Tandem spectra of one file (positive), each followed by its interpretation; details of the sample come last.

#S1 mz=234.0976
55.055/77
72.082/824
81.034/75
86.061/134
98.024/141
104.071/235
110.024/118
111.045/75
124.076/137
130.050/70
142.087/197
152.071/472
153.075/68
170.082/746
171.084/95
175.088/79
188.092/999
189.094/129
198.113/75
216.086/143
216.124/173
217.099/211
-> Neutral losses: CH2O2 to 188.092, CH2O2 + H2O to 170.082. Tentatively CC(C)C(NC(=O)C(O)CC(=O)O)C(=O)O or a related isomer (C9H15NO6, [M+H]+). Class: Carboxylic acids and derivatives. Confidence 0.51. Elutes at 2.5 min.
Chance of each structure for C9H15NO6 [M+H]+: CC(C)C(NC(=O)C(O)CC(=O)O)C(=O)O: 33% | CC(C)C(NC(=O)CC(O)C(=O)O)C(=O)O: 15% | none of these: 52%

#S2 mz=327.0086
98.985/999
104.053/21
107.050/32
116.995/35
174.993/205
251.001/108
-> Tentative composition C9H19Cl3O4P+. Elutes at 2.5 min.

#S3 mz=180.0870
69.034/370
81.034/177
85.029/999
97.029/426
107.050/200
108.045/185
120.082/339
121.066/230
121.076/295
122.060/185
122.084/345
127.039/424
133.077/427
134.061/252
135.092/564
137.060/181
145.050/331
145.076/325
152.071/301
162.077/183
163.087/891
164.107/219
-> Neutral losses: H2O to 162.077, H2O + NH3 to 145.050. Tentative composition C6H14NO5+. Much of the strong signal is not assigned to this ion. Elutes at 2.5 min.

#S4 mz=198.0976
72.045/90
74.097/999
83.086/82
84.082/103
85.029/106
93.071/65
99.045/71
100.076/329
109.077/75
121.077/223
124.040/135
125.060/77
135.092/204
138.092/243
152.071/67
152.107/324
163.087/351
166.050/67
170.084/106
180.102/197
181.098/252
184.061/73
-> Assigned ions: 99.045 C5H7O2+, 85.029 C4H5O2+. Tentative composition C6H16NO6+. Elutes at 2.6 min.

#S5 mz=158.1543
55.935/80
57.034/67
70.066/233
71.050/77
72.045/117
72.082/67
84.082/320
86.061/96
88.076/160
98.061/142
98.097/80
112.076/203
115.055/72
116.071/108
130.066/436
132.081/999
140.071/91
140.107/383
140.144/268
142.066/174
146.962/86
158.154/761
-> Neutral losses: H2O to 140.144. Likely formula C9H19NO ([M+H]+, ion C9H20NO+). Elutes at 2.6 min.

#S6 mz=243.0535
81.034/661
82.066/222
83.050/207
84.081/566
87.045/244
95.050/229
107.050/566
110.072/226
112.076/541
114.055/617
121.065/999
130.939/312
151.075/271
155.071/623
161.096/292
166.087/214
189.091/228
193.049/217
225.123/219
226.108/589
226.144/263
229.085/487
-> Likely Tryptophan, NC(Cc1c[nH]c2ccccc12)C(=O)O (C11H12N2O2, [M+K]+). Class: Indoles and derivatives. This ion alone may not settle the call. Confidence 0.76. Elutes at 2.6 min.

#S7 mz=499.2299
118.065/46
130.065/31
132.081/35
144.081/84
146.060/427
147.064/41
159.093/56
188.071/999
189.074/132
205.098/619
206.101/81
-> Low-mass fragments fit 159.093 C10H11N2+, 146.060 C9H8NO+, 144.081 C10H10N+. No formula scored well. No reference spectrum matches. Elutes at 2.6 min.

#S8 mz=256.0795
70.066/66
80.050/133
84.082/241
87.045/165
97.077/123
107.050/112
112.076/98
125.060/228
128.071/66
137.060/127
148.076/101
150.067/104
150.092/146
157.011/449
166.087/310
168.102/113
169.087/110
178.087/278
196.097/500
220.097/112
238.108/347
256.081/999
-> Tentative composition C9H15NNaO6+. This ion alone may not settle the call. Confidence 0.62. Elutes at 2.6 min.

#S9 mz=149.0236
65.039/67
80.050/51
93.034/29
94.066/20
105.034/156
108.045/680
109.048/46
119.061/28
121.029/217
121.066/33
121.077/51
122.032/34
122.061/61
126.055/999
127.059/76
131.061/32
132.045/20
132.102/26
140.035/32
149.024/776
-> Neutral losses: CO to 121.029, CO2 to 105.034. Tentative composition C8H5O3+. The call may need more than this one scan. Much of the strong signal is not assigned to this ion. Elutes at 2.6 min.

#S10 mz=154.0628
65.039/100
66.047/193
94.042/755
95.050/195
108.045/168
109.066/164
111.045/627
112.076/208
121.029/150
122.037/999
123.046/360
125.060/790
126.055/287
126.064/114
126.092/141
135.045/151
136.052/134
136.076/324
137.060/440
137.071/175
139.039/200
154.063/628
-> Neutral losses: H2O to 136.052, CH4O to 122.037, C2H4O2 to 94.042. Candidate ion formulas, none certain: C4H13NO3P+ 0.52. The first would be C4H12NO3P as [M+H]+. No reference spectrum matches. Elutes at 2.6 min.

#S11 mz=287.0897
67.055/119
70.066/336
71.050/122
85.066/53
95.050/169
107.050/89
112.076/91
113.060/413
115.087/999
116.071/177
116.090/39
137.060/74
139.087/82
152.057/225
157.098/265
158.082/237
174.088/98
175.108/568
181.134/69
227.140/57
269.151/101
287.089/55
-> Low-mass fragments fit 158.082 C7H12NO3+, 157.098 C7H13N2O2+, 115.087 C5H11N2O+, 113.060 C6H9O2+, 70.066 C4H8N+. Possible markers: 70.066 (proline immonium). No formula scored well. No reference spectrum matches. Elutes at 2.6 min.

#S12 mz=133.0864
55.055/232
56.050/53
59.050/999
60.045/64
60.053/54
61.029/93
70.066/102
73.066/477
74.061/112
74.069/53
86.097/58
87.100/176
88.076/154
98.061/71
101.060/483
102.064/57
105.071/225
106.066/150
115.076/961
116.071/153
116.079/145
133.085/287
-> Neutral losses: H2O to 115.076, CH4O to 101.060, C2H4O2 to 73.066. Low-mass fragments fit 115.076 C6H11O2+, 101.060 C5H9O2+, 88.076 C4H10NO+, 74.061 C3H8NO+, 73.066 C4H9O+. No formula scored well. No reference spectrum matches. Elutes at 2.6 min.

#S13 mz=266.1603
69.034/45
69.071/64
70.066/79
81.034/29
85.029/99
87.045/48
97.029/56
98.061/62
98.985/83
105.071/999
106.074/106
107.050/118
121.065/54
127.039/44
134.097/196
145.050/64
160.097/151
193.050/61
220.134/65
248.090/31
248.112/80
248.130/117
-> Tentative composition C11H24NO6+. Confidence 0.77. Elutes at 2.6 min.

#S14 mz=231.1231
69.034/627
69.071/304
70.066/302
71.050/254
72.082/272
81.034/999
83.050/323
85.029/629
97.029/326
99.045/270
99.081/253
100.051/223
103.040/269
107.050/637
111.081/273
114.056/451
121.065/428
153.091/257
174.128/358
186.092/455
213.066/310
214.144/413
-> Neutral losses: C5H8O4 to 99.081, C6H10O5 to 69.071. Low-mass fragments fit 97.029 C5H5O2+, 85.029 C4H5O2+, 83.050 C5H7O+, 81.034 C5H5O+, 69.071 C5H9+. No formula scored well. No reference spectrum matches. Elutes at 2.6 min.

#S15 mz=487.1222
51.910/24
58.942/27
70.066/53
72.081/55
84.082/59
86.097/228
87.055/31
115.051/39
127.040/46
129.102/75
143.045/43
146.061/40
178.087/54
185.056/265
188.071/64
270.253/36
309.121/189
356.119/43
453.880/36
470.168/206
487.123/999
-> Low-mass fragments fit 129.102 C6H13N2O+, 127.040 C6H7O3+, 86.097 C5H12N+, 84.082 C5H10N+, 72.081 C4H10N+. Possible markers: 86.097 (leucine or isoleucine immonium), 84.082 (lysine or pipecolate immonium). No formula scored well. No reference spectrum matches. Elutes at 2.6 min.

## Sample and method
Organism: Cyrtopodium glutiniferum
Instrument: Q Exactive Plus
Preparation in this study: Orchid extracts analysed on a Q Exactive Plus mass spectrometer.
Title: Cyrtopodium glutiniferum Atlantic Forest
